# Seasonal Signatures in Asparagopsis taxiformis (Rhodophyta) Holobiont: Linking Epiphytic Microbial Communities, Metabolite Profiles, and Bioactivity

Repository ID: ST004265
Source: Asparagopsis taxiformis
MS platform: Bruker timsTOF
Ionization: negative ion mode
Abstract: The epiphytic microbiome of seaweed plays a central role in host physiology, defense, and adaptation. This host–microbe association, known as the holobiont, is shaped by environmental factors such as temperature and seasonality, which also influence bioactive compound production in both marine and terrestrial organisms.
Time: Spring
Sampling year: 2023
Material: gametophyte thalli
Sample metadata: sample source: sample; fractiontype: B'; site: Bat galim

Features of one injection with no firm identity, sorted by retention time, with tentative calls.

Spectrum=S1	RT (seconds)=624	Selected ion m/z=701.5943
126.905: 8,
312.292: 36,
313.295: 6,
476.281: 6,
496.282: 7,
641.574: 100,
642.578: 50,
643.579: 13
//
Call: Tentative composition C41H81O8-. Another ion of the same compound would help confirm this.
Annotated peaks: 641.574 C39H77O6- (C2H4O2 lost)

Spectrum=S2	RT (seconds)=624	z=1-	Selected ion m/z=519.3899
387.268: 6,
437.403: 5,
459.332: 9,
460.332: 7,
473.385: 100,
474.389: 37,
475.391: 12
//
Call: Tentative composition C28H55O8-. A better scan would help confirm this.
Annotated peaks: 459.332 C25H47O7- (C3H8O lost); 473.385 C27H53O6- (CH2O2 lost)

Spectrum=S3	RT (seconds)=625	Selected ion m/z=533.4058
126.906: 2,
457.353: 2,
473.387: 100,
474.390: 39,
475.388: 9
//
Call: Tentative composition C29H57O8-. Another ion of the same compound would help confirm this.
Annotated peaks: 473.387 C27H53O6- (C2H4O2 lost)

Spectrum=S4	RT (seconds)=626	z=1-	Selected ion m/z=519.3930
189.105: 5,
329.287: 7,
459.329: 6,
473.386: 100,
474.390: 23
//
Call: Ion formula C28H55O8-; adduct and structure open. A better scan would help confirm this.
Annotated peaks: 473.386 C27H53O6- (CH2O2 lost)

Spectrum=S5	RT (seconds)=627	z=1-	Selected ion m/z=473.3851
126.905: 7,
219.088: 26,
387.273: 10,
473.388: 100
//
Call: Tentative composition C27H53O6-. A better scan would help confirm this.
Annotated peaks: 219.088 C9H15O6-; 473.388 C27H53O6- (precursor)

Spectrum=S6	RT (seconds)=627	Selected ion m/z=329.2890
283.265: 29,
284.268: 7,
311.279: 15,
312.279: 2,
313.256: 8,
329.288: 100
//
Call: Tentative composition C20H41OS-. A better scan would help confirm this.

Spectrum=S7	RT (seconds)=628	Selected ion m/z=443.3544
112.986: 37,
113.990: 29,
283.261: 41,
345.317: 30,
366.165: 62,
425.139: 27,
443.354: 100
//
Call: Ion formula C29H47O3-; adduct and structure open. A better scan would help confirm this. Much of the strong signal is not assigned to this ion.

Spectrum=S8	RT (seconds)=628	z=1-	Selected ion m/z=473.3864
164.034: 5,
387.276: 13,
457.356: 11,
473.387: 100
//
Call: Tentative composition C27H53O6-. A better scan would help confirm this.

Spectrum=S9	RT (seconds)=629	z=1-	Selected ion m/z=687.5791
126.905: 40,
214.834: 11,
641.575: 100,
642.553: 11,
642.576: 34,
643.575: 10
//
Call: Tentative composition C40H79O8-. A better scan would help confirm this.

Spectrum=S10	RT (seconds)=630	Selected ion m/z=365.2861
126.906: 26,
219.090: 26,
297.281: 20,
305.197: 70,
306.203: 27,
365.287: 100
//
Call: Tentative composition C26H37O-. Another ion of the same compound would help confirm this. Much of the strong signal is not assigned to this ion.

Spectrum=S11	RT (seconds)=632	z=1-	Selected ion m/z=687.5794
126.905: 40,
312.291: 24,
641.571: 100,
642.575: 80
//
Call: Tentative composition C40H79O8-. A better scan would help confirm this.

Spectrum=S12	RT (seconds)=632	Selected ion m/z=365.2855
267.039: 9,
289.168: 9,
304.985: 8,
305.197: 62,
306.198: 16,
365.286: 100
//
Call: Tentative composition C26H37O-. Another ion of the same compound would help confirm this.

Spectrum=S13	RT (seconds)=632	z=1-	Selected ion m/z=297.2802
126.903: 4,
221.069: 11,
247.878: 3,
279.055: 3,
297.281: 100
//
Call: Tentative composition C19H37O2-.

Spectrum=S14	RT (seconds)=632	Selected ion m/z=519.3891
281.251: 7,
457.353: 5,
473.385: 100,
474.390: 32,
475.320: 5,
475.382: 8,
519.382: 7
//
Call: Ion formula C28H55O8-; adduct and structure open. A better scan would help confirm this.
Annotated peaks: 457.353 C26H49O6- (C2H6O2 lost); 473.385 C27H53O6- (CH2O2 lost)

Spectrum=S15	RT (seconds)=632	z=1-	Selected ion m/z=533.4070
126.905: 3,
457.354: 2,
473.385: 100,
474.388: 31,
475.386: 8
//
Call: Tentative composition C29H57O8-. Another ion of the same compound would help confirm this.
Annotated peaks: 473.385 C27H53O6- (C2H4O2 lost)
